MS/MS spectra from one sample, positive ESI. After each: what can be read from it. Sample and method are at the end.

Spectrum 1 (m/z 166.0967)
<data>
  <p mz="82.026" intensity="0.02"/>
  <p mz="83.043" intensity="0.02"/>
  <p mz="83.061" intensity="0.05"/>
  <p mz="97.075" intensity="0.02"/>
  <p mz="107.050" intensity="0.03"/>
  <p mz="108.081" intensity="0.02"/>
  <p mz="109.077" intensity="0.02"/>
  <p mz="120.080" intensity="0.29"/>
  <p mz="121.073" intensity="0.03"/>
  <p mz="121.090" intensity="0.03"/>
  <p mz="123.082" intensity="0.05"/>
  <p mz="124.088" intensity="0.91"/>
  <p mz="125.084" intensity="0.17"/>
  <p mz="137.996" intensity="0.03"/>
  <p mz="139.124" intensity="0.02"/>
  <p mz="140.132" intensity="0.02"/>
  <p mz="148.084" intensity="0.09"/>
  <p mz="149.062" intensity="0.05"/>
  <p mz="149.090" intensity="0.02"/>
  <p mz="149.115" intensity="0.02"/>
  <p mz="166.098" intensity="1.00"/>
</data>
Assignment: Likely formula C8H11N3O ([M+H]+, ion C8H12N3O+). Observed at 553 s.
Fragment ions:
166.098 C8H12N3O+ (precursor)
124.088 C6H10N3+ (loss of C2H2O)
83.061 C4H7N2+ (loss of C4H5NO)

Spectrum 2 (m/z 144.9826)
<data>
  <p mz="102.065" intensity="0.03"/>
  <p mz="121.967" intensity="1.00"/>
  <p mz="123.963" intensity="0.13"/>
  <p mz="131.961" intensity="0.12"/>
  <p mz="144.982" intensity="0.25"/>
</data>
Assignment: Likely inorganic or metal-containing ion. Observed at 578 s.

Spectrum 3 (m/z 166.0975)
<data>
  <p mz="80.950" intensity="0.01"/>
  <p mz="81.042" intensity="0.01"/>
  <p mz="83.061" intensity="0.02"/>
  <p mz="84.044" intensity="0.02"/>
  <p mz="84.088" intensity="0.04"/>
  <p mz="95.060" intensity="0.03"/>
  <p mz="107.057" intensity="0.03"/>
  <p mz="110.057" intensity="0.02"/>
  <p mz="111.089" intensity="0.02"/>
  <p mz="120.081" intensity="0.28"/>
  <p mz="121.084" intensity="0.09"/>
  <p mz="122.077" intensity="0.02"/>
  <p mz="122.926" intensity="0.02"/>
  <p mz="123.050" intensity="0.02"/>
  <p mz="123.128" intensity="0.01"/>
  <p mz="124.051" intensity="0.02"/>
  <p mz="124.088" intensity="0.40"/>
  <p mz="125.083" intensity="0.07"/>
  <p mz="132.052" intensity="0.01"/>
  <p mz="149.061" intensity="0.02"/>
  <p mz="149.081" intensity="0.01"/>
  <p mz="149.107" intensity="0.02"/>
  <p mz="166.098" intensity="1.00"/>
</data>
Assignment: Likely formula C8H11N3O ([M+H]+, ion C8H12N3O+). A better scan would help confirm this. Observed at 555 s.
Possible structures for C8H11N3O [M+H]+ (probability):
N-(2,5-dimethylpyrimidin-4-yl)acetamide, CC(=O)Nc1nc(C)ncc1C (in silico) (0.07)
N-(4,6-dimethylpyrimidin-2-yl)acetamide, CC(=O)Nc1nc(C)cc(C)n1 (0.03)
other (0.90)
Fragment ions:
166.098 C8H12N3O+ (precursor)
124.088 C6H10N3+ (loss of C2H2O)
124.051 C5H6N3O+ (loss of C3H6)
95.060 C5H7N2+ (loss of C3H5NO)
84.044 C4H6NO+ (loss of C4H6N2)
83.061 C4H7N2+ (loss of C4H5NO)

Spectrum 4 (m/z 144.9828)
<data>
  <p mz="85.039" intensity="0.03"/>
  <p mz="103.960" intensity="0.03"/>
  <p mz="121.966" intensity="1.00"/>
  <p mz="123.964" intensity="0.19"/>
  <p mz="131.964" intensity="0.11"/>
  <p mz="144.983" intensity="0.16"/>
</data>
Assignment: Likely inorganic or metal-containing ion. Observed at 579 s.

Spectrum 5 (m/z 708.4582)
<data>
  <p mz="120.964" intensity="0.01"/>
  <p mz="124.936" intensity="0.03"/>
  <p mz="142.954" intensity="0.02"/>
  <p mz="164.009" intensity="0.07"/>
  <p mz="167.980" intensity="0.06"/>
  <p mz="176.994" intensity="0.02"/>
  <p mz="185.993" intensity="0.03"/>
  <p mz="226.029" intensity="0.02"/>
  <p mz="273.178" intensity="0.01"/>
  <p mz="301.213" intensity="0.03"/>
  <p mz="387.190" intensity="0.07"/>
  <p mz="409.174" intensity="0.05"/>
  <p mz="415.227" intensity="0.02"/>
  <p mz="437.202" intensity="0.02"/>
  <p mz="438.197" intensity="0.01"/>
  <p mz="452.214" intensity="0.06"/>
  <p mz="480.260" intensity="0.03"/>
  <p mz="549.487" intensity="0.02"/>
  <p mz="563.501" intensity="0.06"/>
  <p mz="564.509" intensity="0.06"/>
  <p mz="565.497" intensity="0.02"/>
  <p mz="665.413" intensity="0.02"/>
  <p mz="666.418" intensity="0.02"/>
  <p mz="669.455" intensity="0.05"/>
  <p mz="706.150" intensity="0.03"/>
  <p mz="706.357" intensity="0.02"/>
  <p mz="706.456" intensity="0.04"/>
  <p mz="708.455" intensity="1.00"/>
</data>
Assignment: Tentatively the lipid PE 32:3 (C37H68NO8P, [M+Na]+). Observed at 556 s.
Fragment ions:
708.455 C37H68NNaO8P+ (precursor)
665.413 C35H63NaO8P+ (loss of C2H5N)
415.227 C21H36O6P+
409.174 C19H31NaO6P+
301.213 C18H30NaO2+
185.993 C4H6NNaO4P+
164.009 C2H8NNaO4P+

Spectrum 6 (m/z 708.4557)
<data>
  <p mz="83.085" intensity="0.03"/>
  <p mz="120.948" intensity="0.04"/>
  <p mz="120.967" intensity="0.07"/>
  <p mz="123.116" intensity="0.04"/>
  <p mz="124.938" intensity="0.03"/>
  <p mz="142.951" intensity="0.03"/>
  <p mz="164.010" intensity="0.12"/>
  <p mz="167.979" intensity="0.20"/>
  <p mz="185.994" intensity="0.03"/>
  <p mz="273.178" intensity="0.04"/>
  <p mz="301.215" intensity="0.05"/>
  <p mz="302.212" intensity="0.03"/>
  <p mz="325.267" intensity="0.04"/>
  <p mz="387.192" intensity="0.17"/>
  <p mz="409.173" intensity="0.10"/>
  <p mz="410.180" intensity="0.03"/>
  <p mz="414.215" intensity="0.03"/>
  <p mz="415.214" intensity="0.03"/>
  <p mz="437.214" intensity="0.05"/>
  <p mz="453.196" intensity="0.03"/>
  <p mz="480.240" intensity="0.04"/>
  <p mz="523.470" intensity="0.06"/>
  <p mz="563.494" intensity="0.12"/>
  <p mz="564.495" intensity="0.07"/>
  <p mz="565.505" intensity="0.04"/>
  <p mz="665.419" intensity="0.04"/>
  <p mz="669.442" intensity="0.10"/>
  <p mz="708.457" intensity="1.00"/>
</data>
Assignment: By mass alone: 123.116 C9H15+, 83.085 C6H11+. Observed at 554 s.

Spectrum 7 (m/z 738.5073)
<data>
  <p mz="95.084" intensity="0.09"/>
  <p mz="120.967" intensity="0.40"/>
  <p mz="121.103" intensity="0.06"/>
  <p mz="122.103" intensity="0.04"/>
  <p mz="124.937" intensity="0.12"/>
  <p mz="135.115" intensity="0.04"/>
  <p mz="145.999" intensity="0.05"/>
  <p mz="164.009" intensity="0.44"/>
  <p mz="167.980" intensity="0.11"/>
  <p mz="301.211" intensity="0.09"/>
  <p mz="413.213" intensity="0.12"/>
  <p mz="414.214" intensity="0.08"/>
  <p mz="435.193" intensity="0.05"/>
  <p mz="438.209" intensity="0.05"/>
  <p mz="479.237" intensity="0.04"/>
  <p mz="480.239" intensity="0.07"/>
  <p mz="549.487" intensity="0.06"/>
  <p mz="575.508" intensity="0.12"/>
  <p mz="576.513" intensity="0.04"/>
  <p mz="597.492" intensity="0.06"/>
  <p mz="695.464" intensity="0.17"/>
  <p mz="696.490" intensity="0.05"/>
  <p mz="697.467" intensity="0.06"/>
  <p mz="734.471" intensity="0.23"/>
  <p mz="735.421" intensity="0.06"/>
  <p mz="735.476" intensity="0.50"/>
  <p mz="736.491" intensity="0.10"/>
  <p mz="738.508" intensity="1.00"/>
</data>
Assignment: Ion formula probably C39H74NNaO8P+. The call may need more than this one scan. Observed at 583 s.

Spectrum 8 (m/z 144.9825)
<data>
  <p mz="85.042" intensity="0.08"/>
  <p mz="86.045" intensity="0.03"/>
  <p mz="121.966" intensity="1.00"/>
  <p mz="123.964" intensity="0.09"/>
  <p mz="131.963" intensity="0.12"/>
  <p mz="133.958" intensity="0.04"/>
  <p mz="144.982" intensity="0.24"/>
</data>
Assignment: Likely inorganic or metal-containing ion. Observed at 579 s.

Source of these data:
Species: Escherichia coli
Mass spectrometer: maXis 4G
Preparation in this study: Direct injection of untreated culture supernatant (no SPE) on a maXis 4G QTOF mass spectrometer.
Setting: American Gut bloom isolates
Method: direct injection, maXis 4G
Material: culture supernatant
Extract: untreated, no SPE
Project: AMG Bloom Attack untreated supernatant
